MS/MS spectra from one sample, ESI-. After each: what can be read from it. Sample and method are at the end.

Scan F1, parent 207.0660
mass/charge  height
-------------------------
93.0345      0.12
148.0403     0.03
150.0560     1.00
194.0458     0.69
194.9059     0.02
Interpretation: Tentative composition C11H11O4-. Some main peaks are unassigned, so the spectrum may be mixed.

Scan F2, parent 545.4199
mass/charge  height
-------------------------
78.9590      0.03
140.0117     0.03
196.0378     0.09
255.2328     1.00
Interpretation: Tentative composition C34H57O5-.
Peaks: 255.2328 = C16H31O2-

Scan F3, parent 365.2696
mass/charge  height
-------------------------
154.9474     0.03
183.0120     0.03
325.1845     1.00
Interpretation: Tentative composition C22H37O4-. Some main peaks are unassigned, so the spectrum may be mixed.

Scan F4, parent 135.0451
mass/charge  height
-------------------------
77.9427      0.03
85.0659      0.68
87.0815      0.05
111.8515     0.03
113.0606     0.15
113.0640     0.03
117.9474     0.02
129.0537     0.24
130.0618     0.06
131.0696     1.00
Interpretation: Tentative composition C8H7O2-. Some main peaks are unassigned, so the spectrum may be mixed.

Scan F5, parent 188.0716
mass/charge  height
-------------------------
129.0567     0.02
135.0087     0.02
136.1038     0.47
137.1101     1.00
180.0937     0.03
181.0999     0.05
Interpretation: Tentative composition C11H10NO2-. Some main peaks are unassigned, so the spectrum may be mixed.

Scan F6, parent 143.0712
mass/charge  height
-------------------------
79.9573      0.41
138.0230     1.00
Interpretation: Ion formula C7H11O3-; adduct and structure open. Some main peaks are unassigned, so the spectrum may be mixed.

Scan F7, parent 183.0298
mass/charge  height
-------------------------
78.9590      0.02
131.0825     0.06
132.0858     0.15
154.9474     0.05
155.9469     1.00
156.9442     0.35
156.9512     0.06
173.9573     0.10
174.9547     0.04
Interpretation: Tentative composition C8H7O5-. Some main peaks are unassigned, so the spectrum may be mixed.

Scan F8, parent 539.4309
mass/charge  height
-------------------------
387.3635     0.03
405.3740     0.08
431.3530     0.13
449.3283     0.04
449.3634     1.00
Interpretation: Tentative composition C32H59O6-.
Peaks: 449.3634 = C28H49O4- (loss of C4H10O2); 405.3740 = C27H49O2- (loss of C5H10O4)

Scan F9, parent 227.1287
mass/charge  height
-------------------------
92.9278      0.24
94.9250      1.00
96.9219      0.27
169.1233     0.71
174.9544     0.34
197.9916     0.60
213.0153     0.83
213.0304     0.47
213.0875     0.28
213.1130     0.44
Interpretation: Tentative composition C12H19O4-. Some main peaks are unassigned, so the spectrum may be mixed.

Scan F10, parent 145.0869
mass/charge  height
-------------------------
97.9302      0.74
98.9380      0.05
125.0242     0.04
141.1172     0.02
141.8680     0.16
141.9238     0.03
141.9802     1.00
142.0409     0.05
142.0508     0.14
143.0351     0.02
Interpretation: Ion formula C7H13O3-; adduct and structure open. Some main peaks are unassigned, so the spectrum may be mixed.

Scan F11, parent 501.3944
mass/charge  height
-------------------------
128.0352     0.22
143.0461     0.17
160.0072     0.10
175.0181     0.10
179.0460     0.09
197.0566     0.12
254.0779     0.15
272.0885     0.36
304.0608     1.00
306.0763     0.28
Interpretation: Tentative composition C32H53O4-. Some main peaks are unassigned, so the spectrum may be mixed.

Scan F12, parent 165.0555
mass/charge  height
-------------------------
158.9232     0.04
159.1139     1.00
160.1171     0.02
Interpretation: Tentative composition C9H9O3-. Some main peaks are unassigned, so the spectrum may be mixed.

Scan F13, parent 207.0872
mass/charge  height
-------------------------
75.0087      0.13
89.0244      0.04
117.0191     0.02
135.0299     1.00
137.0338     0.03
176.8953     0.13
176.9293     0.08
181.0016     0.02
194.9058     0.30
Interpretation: Tentative composition C8H15O6-.
Peaks: 135.0299 = C4H7O5- (loss of C4H8O); 75.0087 = C2H3O3- (loss of C6H12O3)

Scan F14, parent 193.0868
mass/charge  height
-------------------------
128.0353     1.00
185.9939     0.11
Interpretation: Tentative composition C11H13O3-. Some main peaks are unassigned, so the spectrum may be mixed.

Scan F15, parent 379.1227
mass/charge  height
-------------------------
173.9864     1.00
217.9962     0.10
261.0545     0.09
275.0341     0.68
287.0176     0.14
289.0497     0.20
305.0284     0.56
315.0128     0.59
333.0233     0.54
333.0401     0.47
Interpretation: Likely iron adduct ion: FeC18H27O5-.
